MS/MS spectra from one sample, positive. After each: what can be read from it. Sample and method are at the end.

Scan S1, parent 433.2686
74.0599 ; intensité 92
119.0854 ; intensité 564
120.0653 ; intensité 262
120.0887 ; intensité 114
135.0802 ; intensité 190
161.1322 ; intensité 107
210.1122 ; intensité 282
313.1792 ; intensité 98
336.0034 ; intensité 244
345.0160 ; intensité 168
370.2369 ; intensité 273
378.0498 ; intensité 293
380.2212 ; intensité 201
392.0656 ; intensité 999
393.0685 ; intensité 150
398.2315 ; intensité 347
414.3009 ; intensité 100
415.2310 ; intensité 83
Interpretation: C24H37N2O5+; most likely C24H33NO5 as [M+NH4]+. No structure assigned. Estimated probability 0.73. tR 5.9 min.
Peaks:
  74.0599 C3H8NO+
  119.0854 C9H11+
  120.0653 C4H10NO3+
  135.0802 C9H11O+
  161.1322 C12H17+
  210.1122 C11H16NO3+
  313.1792 C20H25O3+ (C4H12N2O2 lost)
  370.2369 C23H32NO3+ (CH5NO2 lost)
  380.2212 C24H30NO3+ (2 H2O + NH3 lost)
  398.2315 C24H32NO4+ (H2O + NH3 lost)

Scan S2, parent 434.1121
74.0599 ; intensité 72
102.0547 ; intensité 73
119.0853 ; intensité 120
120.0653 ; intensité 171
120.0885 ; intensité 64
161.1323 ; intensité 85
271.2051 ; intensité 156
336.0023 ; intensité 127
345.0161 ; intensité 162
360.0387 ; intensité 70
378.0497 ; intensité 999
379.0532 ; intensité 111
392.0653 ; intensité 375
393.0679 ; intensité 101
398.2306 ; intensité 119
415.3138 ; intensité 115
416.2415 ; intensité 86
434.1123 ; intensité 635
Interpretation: Precursor loses C3H6 to 392.0653, C4H8 to 378.0497. Low-mass fragments fit 161.1323 C12H17+, 120.0653 C4H10NO3+, 119.0853 C9H11+, 102.0547 C4H8NO2+, 74.0599 C3H8NO+. No formula scored well. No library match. tR 6.0 min.

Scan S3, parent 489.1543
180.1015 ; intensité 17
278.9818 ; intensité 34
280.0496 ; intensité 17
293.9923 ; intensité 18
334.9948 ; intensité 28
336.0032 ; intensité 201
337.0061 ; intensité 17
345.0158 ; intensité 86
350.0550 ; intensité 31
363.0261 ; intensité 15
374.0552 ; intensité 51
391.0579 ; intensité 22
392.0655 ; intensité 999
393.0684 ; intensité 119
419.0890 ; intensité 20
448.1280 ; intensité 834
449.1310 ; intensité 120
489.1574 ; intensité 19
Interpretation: No formula scored well. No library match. tR 6.1 min.

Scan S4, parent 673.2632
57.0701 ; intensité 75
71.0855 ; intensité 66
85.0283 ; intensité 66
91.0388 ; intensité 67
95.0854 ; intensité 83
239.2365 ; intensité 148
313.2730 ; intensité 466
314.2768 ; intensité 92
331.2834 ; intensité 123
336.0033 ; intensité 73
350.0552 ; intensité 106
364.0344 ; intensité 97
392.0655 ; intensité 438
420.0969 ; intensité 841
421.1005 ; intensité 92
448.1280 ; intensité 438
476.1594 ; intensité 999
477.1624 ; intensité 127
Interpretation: Low-mass fragments fit 95.0854 C7H11+, 91.0388 C3H7O3+, 85.0283 C4H5O2+, 71.0855 C5H11+, 57.0701 C4H9+. No formula scored well. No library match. tR 6.2 min.

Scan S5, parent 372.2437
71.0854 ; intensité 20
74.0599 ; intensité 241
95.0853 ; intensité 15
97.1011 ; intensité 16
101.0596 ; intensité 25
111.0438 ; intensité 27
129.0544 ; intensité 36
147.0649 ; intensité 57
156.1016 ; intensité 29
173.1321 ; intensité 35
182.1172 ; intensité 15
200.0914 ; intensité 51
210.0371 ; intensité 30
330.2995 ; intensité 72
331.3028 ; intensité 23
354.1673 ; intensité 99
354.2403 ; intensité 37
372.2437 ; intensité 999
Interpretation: Low-mass fragments fit 173.1321 C13H17+, 156.1016 C8H14NO2+, 147.0649 C6H11O4+, 129.0544 C6H9O3+, 111.0438 C6H7O2+, 101.0596 C5H9O2+, 97.1011 C7H13+, 95.0853 C7H11+, 74.0599 C3H8NO+, 71.0854 C5H11+. No formula scored well. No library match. tR 6.3 min.

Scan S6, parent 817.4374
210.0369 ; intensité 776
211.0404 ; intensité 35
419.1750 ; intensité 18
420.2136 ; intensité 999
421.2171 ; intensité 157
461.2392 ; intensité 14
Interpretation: Ion formula probably C48H62N2NaO8+. Another ion of the same compound would help confirm this. Estimated probability 0.76. tR 6.4 min.
Peaks:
  210.0369 C7H9NNaO5+
  420.2136 C24H31NNaO4+

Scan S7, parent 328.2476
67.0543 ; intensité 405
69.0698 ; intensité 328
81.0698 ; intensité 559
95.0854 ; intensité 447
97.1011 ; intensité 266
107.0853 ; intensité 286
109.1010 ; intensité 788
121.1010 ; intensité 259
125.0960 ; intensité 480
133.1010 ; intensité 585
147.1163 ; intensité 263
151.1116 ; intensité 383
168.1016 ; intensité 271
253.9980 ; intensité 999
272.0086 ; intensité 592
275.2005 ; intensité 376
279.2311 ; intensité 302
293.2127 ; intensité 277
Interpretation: The ion is C18H34NO4+. Estimated probability 1.00. tR 6.6 min.
Peaks:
  67.0543 C5H7+
  69.0698 C5H9+
  81.0698 C6H9+
  95.0854 C7H11+
  97.1011 C7H13+
  107.0853 C8H11+
  109.1010 C8H13+
  121.1010 C9H13+
  125.0960 C8H13O+
  133.1010 C10H13+ (C8H21NO4 lost)
  147.1163 C11H15+ (C7H19NO4 lost)
  151.1116 C10H15O+ (C8H19NO3 lost)
  168.1016 C9H14NO2+ (C9H20O2 lost)
  275.2005 C18H27O2+ (2 H2O + NH3 lost)

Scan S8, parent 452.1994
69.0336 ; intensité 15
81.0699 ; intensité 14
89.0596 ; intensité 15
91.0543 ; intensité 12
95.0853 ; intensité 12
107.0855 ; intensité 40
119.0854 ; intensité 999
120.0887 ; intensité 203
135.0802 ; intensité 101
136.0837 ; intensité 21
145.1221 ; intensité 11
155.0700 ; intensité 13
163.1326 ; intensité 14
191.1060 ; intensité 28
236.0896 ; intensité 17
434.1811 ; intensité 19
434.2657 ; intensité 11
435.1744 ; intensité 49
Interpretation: Ranked ion formulas (unconfirmed): C25H30N3O3S+ 0.90; C19H31N3NaO8+ 0.09. The first would be C25H29N3O3S as [M+H]+. If C25H30N3O3S+: fragment formulas: 435.1744 C25H27N2O3S+, 135.0802 C9H11O+, 119.0854 C9H11+, 107.0855 C8H11+. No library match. tR 6.8 min.

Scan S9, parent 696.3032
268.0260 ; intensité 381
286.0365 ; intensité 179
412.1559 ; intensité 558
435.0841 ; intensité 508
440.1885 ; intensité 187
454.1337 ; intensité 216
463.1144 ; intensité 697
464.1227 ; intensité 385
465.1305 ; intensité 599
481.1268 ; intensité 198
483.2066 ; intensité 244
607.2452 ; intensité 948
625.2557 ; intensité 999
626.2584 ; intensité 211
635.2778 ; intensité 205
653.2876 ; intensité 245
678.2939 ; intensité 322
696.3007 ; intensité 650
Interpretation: Precursor loses H2O to 678.2939. No formula scored well. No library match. tR 7.2 min.

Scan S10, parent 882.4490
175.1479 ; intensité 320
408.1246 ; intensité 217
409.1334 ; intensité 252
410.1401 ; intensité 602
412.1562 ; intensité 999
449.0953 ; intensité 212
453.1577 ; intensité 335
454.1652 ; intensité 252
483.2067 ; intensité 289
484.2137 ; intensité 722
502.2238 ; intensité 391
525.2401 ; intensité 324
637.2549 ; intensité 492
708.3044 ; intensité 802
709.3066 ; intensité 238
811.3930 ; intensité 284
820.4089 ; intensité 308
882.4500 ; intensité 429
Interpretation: No formula scored well. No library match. tR 7.3 min.

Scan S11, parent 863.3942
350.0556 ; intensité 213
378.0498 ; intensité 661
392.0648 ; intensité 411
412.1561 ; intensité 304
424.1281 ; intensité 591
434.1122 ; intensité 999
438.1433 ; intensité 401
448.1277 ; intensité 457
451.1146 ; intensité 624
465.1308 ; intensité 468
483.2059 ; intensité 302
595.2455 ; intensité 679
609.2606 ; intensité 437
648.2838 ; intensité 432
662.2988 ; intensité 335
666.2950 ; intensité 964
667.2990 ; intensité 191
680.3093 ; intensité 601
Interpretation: No formula scored well. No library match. tR 7.4 min.

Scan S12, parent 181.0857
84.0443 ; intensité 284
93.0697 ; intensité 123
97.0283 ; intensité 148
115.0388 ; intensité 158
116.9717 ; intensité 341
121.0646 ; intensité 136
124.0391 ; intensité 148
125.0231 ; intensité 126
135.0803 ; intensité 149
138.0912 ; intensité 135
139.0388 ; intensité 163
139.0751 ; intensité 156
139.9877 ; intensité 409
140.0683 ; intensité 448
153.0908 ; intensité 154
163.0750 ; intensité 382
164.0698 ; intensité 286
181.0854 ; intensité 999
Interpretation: The ion is C10H13O3+. tR 7.5 min.

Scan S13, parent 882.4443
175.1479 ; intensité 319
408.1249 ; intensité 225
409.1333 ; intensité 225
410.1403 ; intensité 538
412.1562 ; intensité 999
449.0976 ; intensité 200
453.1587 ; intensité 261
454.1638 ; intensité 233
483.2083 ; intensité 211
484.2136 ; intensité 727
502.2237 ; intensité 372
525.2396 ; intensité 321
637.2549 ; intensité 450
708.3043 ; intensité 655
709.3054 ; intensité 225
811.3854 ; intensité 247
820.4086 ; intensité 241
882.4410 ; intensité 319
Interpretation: No formula scored well. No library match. tR 7.8 min.

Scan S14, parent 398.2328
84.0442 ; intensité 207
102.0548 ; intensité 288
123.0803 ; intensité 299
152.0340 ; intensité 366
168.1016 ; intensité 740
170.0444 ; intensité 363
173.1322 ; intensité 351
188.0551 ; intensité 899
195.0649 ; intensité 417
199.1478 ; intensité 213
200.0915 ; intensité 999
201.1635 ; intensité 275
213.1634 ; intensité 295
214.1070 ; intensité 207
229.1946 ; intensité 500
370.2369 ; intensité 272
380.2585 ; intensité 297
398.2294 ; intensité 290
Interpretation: Ion formula probably C24H32NO4+. Estimated probability 0.70. tR 8.1 min.
Peaks:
  84.0442 C4H6NO+
  102.0548 C4H8NO2+
  123.0803 C8H11O+
  152.0340 C7H6NO3+
  168.1016 C9H14NO2+
  170.0444 C7H8NO4+
  173.1322 C13H17+
  195.0649 C10H11O4+
  199.1478 C15H19+ (C9H13NO4 lost)
  200.0915 C9H14NO4+ (C15H18 lost)
  201.1635 C15H21+ (C9H11NO4 lost)
  213.1634 C16H21+ (C8H11NO4 lost)
  214.1070 C10H16NO4+ (C14H16 lost)
  229.1946 C17H25+ (C7H7NO4 lost)
  370.2369 C23H32NO3+ (CO lost)
  398.2294 C24H32NO4+ precursor
Candidates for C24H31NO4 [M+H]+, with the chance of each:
  0.12 CC=CC=CC1C=CC2CC(C)C=CC2C1(C)C(O)=C1C(=O)NC(C(C)O)C1=O (in silico)
  0.04 Altercrasin E, CC=CC1C=C2C=CC3CC(C)CCC3C2(C)C(=O)C12C(=O)NC(C(C)O)C2=O
  0.84 other

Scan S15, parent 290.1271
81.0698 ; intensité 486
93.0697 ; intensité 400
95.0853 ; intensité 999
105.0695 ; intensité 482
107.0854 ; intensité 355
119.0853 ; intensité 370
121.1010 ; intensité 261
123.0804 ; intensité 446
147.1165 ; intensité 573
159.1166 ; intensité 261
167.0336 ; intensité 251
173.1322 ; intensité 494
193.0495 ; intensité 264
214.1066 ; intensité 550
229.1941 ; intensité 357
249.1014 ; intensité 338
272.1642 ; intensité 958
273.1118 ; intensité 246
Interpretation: Low-mass fragments fit 159.1166 C12H15+, 147.1165 C11H15+, 123.0804 C8H11O+, 121.1010 C9H13+, 119.0853 C9H11+, 107.0854 C8H11+, 105.0695 C8H9+, 95.0853 C7H11+, 93.0697 C7H9+, 81.0698 C6H9+. No formula scored well. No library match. tR 8.3 min.

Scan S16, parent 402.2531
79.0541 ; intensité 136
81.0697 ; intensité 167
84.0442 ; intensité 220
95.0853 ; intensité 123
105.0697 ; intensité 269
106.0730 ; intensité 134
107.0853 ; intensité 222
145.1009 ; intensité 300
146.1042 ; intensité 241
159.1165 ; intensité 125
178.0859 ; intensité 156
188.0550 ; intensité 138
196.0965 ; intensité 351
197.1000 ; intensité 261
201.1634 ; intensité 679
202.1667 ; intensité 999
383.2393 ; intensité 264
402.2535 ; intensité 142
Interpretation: C24H34NO4+; most likely C24H33NO4 as [M+H]+. No structure assigned. What was isolated is the M+2 isotope of that ion. Estimated probability 0.77. tR 8.4 min.

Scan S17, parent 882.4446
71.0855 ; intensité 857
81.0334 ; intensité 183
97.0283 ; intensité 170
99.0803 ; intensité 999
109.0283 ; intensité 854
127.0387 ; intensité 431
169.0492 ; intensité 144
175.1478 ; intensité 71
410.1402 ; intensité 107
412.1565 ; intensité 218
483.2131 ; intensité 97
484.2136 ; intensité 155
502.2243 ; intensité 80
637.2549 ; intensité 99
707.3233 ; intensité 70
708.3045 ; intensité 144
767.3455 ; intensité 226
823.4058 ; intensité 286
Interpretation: Low-mass fragments fit 169.0492 C8H9O4+, 127.0387 C6H7O3+, 109.0283 C6H5O2+, 99.0803 C6H11O+, 97.0283 C5H5O2+, 81.0334 C5H5O+, 71.0855 C5H11+. No formula scored well. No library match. tR 8.6 min.

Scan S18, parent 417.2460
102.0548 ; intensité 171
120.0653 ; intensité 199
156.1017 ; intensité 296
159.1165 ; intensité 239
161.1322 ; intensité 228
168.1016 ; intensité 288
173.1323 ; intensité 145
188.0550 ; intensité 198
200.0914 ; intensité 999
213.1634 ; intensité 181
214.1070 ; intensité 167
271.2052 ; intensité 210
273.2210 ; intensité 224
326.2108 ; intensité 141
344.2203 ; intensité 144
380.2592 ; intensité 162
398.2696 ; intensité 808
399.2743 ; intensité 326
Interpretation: Ion formula probably C24H34NO5+. What was isolated is the M+1 isotope of that ion. Estimated probability 0.55. tR 8.7 min.

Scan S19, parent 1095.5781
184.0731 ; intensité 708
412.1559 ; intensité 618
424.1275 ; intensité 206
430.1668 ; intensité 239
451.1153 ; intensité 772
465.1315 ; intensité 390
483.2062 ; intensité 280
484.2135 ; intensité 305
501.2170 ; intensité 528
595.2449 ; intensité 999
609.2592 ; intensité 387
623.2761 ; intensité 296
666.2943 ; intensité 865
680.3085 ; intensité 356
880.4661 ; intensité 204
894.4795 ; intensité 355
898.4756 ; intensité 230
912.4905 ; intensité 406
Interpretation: No formula scored well. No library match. tR 8.9 min.

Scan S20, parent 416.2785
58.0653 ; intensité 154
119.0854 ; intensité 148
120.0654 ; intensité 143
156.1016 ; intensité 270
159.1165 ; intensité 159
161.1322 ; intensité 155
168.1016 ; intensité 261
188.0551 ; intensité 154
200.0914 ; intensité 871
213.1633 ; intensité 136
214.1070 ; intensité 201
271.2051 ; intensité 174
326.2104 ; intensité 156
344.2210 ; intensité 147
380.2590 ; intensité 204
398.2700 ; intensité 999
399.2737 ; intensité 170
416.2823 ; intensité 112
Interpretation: C25H38NO4+; most likely C25H37NO4 as [M+H]+. No structure assigned. Estimated probability 0.97. tR 9.3 min.
Peaks:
  58.0653 C3H8N+
  119.0854 C9H11+
  120.0654 C4H10NO3+
  156.1016 C8H14NO2+
  159.1165 C12H15+
  161.1322 C12H17+
  168.1016 C9H14NO2+
  200.0914 C9H14NO4+
  213.1633 C16H21+
  214.1070 C10H16NO4+
  271.2051 C19H27O+ (C6H11NO3 lost)
  326.2104 C21H28NO2+ (C4H10O2 lost)
  344.2210 C21H30NO3+ (C4H8O lost)
  380.2590 C25H34NO2+ (2 H2O lost)
  416.2823 C25H38NO4+ precursor
Candidates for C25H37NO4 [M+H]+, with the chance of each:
  0.22 CC1CC(C)C2C(C=CC(C3(C)OC3C)C2C(=O)C2=C(O)N(C)C(C(C)C)C2=O)C1
  0.78 other

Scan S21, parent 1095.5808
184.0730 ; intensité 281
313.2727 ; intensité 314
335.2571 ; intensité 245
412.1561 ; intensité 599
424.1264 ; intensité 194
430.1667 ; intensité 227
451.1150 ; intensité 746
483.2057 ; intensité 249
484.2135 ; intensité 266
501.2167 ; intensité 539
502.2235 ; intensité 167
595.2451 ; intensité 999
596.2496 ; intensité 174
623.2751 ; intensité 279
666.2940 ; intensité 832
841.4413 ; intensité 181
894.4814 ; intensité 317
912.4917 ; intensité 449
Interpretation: No formula scored well. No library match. tR 9.4 min.

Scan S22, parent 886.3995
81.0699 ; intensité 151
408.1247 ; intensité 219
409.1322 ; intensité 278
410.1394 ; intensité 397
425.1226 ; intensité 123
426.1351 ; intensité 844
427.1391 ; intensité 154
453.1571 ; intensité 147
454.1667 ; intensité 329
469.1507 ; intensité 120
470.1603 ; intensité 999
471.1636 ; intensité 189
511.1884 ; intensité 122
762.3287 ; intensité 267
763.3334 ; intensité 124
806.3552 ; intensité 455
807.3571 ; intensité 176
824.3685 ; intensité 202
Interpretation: Low-mass fragments fit 81.0699 C6H9+. No formula scored well. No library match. tR 9.9 min.

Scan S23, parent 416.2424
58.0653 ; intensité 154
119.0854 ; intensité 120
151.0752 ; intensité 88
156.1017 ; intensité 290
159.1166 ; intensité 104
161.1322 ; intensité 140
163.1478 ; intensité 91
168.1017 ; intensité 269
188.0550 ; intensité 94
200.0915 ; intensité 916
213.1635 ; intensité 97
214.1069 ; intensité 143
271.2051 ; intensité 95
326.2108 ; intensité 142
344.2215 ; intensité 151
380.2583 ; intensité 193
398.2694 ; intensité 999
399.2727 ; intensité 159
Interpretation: C24H34NO5+; most likely C24H33NO5 as [M+H]+. No structure assigned. Estimated probability 0.77. tR 9.9 min.
Peaks:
  58.0653 C3H8N+
  119.0854 C9H11+
  151.0752 C9H11O2+
  156.1017 C8H14NO2+
  159.1166 C12H15+
  161.1322 C12H17+
  163.1478 C12H19+
  168.1017 C9H14NO2+
  188.0550 C7H10NO5+
  200.0915 C9H14NO4+
  213.1635 C16H21+
  214.1069 C10H16NO4+
  271.2051 C19H27O+ (C5H7NO4 lost)
  326.2108 C21H28NO2+ (C3H6O3 lost)
  344.2215 C21H30NO3+ (C3H4O2 lost)

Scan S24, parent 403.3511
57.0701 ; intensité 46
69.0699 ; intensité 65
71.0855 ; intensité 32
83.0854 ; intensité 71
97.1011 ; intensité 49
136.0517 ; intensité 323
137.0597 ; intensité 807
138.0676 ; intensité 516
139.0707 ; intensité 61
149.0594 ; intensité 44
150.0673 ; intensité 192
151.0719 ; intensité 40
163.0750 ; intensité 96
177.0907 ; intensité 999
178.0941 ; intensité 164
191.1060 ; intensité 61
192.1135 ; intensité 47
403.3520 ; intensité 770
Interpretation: Low-mass fragments fit 137.0597 C8H9O2+, 83.0854 C6H11+, 69.0699 C5H9+. Ranked ion formulas (unconfirmed): C22H47N2O4+ 0.17. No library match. tR 10.1 min.

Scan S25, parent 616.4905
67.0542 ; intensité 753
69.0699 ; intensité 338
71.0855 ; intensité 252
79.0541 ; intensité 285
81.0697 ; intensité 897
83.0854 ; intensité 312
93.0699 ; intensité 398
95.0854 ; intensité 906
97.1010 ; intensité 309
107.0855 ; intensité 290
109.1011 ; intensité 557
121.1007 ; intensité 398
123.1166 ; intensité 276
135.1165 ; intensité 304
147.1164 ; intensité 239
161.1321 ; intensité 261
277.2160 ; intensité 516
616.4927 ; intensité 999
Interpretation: Ion formula probably C38H66NO5+. Estimated probability 0.81. tR 10.4 min.
Peaks:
  67.0542 C5H7+
  69.0699 C5H9+
  71.0855 C5H11+
  79.0541 C6H7+
  81.0697 C6H9+
  83.0854 C6H11+
  93.0699 C7H9+
  95.0854 C7H11+
  97.1010 C7H13+
  107.0855 C8H11+
  109.1011 C8H13+
  121.1007 C9H13+
  123.1166 C9H15+
  135.1165 C10H15+
  147.1164 C11H15+
  161.1321 C12H17+
  277.2160 C18H29O2+
  616.4927 C38H66NO5+ precursor

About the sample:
Organism or sample type: Alternaria
Instrument: Q Exactive
This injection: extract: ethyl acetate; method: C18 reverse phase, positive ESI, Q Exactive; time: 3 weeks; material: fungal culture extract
Project: Chemical and Genetic Fungal Diversity
Repository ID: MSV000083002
